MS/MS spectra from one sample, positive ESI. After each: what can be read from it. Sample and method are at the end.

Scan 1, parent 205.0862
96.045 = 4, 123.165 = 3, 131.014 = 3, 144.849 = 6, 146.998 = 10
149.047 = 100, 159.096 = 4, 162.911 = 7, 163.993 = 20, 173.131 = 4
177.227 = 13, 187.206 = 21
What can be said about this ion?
Reads as siloxane background ion. This scan alone may not settle the call. RT 1374 s.

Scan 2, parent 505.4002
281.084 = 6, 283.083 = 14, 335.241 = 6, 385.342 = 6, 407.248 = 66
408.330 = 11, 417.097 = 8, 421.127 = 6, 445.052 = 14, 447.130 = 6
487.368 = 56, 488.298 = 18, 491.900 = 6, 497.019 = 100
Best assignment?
Ion formula probably C30H53N2O4+. This scan alone may not settle the call. RT 1373 s.

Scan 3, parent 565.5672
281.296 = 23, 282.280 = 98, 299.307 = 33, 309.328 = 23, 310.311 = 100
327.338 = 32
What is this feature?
Likely N-[2-(hexadecanoylamino)ethyl]octadecanamide, CCCCCCCCCCCCCCCCCC(=O)NCCNC(=O)CCCCCCCCCCCCCCC or a close isomer (C36H72N2O2, [M+H]+). Class: Fatty Acyls. RT 1362 s.
Structure candidates for C36H72N2O2 [M+H]+, most likely first: N-[2-(hexadecanoylamino)ethyl]octadecanamide, CCCCCCCCCCCCCCCCCC(=O)NCCNC(=O)CCCCCCCCCCCCCCC (0.73); none of these (0.27)
Peaks: 327.338 = C20H43N2O+; 310.311 = C20H40NO+; 309.328 = C20H41N2+; 299.307 = C18H39N2O+; 282.280 = C18H36NO+; 281.296 = C18H37N2+

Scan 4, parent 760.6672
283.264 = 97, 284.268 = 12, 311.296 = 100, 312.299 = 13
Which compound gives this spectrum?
Likely CCCCCCCCCCCCCCCCCC(=O)OCCOCCOCCOCCOCCOC(=O)CCCCCCCCCCCCCCC or a close isomer (C44H86O8, [M+NH4]+). Class: Glycerolipids. RT 1404 s.
Structure candidates for C44H86O8 [M+NH4]+, most likely first: CCCCCCCCCCCCCCCCCC(=O)OCCOCCOCCOCCOCCOC(=O)CCCCCCCCCCCCCCC (0.78); none of these (0.22)
Peaks: 311.296 = C20H39O2+; 283.264 = C18H35O2+

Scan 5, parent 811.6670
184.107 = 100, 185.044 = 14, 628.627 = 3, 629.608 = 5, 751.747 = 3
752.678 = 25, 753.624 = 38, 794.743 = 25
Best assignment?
Ion formula probably C47H92N2O6P+. This scan alone may not settle the call. Much of the strong signal is not assigned to this ion. RT 1319 s.

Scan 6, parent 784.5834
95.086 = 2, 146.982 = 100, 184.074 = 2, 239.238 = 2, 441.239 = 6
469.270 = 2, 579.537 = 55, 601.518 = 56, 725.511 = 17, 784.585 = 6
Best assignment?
Ion formula probably C42H84NNaO8P+. Class: Glycerophospholipids. RT 1309 s.
Peaks: 784.585 = precursor; 725.511 = C39H75NaO8P+ (loss of C3H9N); 441.239 = C21H39NaO6P+; 146.982 = C2H5NaO4P+

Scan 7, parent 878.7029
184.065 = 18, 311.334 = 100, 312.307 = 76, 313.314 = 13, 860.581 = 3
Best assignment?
Ion formula probably C52H97NO7P+. This scan alone may not settle the call. RT 1427 s.
Peaks: 311.334 = C21H43O+

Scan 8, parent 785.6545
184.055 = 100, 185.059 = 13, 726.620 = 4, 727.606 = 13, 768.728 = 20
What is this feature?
Ion formula probably C45H90N2O6P+. This scan alone may not settle the call. Much of the strong signal is not assigned to this ion. RT 1311 s.

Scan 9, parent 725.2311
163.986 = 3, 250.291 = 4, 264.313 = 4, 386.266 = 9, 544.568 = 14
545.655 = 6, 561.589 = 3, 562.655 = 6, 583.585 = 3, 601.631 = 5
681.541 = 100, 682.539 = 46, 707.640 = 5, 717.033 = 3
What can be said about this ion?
Ion formula probably C33H41O18+. This scan alone may not settle the call. Much of the strong signal is not assigned to this ion. RT 1299 s.

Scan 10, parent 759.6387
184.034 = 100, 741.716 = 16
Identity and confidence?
Ion formula probably C43H88N2O6P+. This scan alone may not settle the call. Much of the strong signal is not assigned to this ion. RT 1322 s.

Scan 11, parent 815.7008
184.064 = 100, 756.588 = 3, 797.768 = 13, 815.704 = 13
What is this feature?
Tentatively the lipid SM 42:1;O2 (C47H96N2O6P, [M]+). RT 1405 s.

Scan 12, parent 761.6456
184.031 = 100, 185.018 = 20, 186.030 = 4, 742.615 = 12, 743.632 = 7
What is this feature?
Ion formula probably C43H88N2O6P+. The selected precursor is its M+2 isotope peak. RT 1317 s.

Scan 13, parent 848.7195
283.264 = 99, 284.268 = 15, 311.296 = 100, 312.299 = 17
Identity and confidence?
Likely CCCCCCCCCCCCCCCCCC(=O)OCCOCCOCCOCCOCCOCCOCCOC(=O)CCCCCCCCCCCCCCC or a close isomer (C48H94O10, [M+NH4]+). Class: Glycerolipids. RT 1361 s.
Structure candidates for C48H94O10 [M+NH4]+, most likely first: CCCCCCCCCCCCCCCCCC(=O)OCCOCCOCCOCCOCCOCCOCCOC(=O)CCCCCCCCCCCCCCC (0.75); none of these (0.25)
Peaks: 311.296 = C20H39O2+; 283.264 = C18H35O2+

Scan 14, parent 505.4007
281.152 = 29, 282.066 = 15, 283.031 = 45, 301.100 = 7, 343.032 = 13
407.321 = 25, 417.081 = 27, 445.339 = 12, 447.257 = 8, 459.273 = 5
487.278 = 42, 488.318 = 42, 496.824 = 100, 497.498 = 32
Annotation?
Ion formula probably C30H53N2O4+. This scan alone may not settle the call. Much of the strong signal is not assigned to this ion. RT 1418 s.

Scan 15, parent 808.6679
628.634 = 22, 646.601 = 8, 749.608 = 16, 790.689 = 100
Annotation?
Ion formula C48H90NO8+; adduct and structure open. This scan alone may not settle the call. Much of the strong signal is not assigned to this ion. RT 1344 s.

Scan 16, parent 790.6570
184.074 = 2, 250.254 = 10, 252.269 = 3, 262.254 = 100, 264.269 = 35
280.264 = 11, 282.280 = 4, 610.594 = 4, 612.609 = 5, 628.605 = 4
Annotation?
Tentatively the lipid HexCer 42:3;O2 (C48H89NO8, [M+H-H2O]+). RT 1347 s.
Peaks: 612.609 = C42H78NO+ (loss of C6H10O6); 610.594 = C42H76NO+ (loss of C6H12O6); 280.264 = C18H34NO+; 264.269 = C18H34N+; 262.254 = C18H32N+; 250.254 = C17H32N+

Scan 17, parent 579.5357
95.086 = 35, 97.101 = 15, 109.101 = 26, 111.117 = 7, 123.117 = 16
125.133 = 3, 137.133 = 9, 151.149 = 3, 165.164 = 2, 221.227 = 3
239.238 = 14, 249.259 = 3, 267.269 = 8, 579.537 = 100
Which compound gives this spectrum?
Ion formula probably C37H71O4+. RT 1441 s.
Peaks: 579.537 = precursor; 267.269 = C18H35O+; 249.259 = C18H33+; 239.238 = C16H31O+; 221.227 = C16H29+; 165.164 = C12H21+; 151.149 = C11H19+; 137.133 = C10H17+; 125.133 = C9H17+; 123.117 = C9H15+; 111.117 = C8H15+; 109.101 = C8H13+; 97.101 = C7H13+; 95.086 = C7H11+

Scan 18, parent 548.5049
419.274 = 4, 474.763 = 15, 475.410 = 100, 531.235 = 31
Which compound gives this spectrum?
Likely Irganox 1076, CCCCCCCCCCCCCCCCCCOC(=O)CCc1cc(C(C)(C)C)c(O)c(C(C)(C)C)c1 or a close isomer (C35H62O3, [M+NH4]+). Class: Fatty Acyls. This scan alone may not settle the call. RT 1401 s.
Structure candidates for C35H62O3 [M+NH4]+, most likely first: Irganox 1076, CCCCCCCCCCCCCCCCCCOC(=O)CCc1cc(C(C)(C)C)c(O)c(C(C)(C)C)c1 (0.78); none of these (0.22)
Peaks: 475.410 = C31H55O3+ (loss of C4H11N)

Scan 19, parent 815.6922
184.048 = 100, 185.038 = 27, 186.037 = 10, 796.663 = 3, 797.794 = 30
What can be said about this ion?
Ion formula probably C47H94N2O6P+. The selected precursor is its M+2 isotope peak. RT 1381 s.

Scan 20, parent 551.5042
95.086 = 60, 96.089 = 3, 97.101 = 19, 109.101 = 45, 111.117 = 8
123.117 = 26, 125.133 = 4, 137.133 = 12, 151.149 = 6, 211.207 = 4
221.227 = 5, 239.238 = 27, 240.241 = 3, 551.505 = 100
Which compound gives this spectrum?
Ion formula C35H67O4+; adduct and structure open. Class: Glycerolipids. RT 1382 s.
Peaks: 551.505 = precursor; 239.238 = C16H31O+; 221.227 = C16H29+; 211.207 = C14H27O+; 151.149 = C11H19+; 137.133 = C10H17+; 125.133 = C9H17+; 123.117 = C9H15+; 111.117 = C8H15+; 109.101 = C8H13+; 97.101 = C7H13+; 95.086 = C7H11+

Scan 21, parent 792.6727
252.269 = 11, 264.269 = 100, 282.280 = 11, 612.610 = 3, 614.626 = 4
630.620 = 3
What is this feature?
Likely the lipid HexCer 42:2;O2 (C48H91NO8, [M+H-H2O]+). RT 1400 s.
Peaks: 614.626 = C42H80NO+ (loss of C6H10O6); 282.280 = C18H36NO+; 264.269 = C18H34N+; 252.269 = C17H34N+

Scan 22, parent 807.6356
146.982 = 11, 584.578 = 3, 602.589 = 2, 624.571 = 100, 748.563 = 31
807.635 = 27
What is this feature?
Tentatively the lipid SM 40:2;O2 (C45H89N2O6P, [M+Na]+). RT 1328 s.
Peaks: 807.635 = precursor; 748.563 = C42H80NNaO6P+ (loss of C3H9N); 146.982 = C2H5NaO4P+

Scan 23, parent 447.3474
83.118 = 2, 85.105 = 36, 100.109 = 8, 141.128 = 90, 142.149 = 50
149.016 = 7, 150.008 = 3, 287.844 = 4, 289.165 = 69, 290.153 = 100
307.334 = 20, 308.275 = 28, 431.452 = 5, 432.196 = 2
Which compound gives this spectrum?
Ion formula probably C28H47O4+. RT 1328 s.

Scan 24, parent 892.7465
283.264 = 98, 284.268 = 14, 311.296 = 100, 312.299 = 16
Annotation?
Likely CCCCCCCCCCCCCCCCCC(=O)OCCOCCOCCOCCOCCOCCOCCOCCOC(=O)CCCCCCCCCCCCCCC or a close isomer (C50H98O11, [M+NH4]+). Class: Glycerolipids. RT 1342 s.
Structure candidates for C50H98O11 [M+NH4]+, most likely first: CCCCCCCCCCCCCCCCCC(=O)OCCOCCOCCOCCOCCOCCOCCOCCOC(=O)CCCCCCCCCCCCCCC (0.75); none of these (0.25)
Peaks: 311.296 = C20H39O2+; 283.264 = C18H35O2+

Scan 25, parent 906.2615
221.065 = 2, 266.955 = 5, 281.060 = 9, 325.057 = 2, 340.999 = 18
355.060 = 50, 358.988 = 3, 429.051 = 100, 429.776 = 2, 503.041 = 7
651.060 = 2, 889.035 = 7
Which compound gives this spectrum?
Reads as siloxane background ion. This scan alone may not settle the call. RT 1442 s.

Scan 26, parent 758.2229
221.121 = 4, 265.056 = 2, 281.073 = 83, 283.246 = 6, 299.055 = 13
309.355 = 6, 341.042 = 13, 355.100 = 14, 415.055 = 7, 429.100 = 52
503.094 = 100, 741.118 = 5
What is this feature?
Reads as siloxane background ion. This scan alone may not settle the call. RT 1357 s.

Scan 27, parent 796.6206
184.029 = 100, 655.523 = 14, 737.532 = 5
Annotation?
Ion formula probably C46H87NO7P+. RT 1297 s.

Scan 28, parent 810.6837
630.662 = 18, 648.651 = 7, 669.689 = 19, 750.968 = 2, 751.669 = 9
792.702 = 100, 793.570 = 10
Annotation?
Ion formula probably C48H92NO8+. This scan alone may not settle the call. Much of the strong signal is not assigned to this ion. RT 1414 s.

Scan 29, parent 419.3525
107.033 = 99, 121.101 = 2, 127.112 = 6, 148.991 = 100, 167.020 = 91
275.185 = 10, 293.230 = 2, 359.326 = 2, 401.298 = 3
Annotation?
Ion formula probably C27H47O3+. This scan alone may not settle the call. Much of the strong signal is not assigned to this ion. RT 1398 s.

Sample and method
Sample origin: Homo sapiens
Mass spectrometer: LTQ Velos ETD
Material: cerebrospinal fluid
Method: lipidomics LC-MS/MS positive mode
Clinical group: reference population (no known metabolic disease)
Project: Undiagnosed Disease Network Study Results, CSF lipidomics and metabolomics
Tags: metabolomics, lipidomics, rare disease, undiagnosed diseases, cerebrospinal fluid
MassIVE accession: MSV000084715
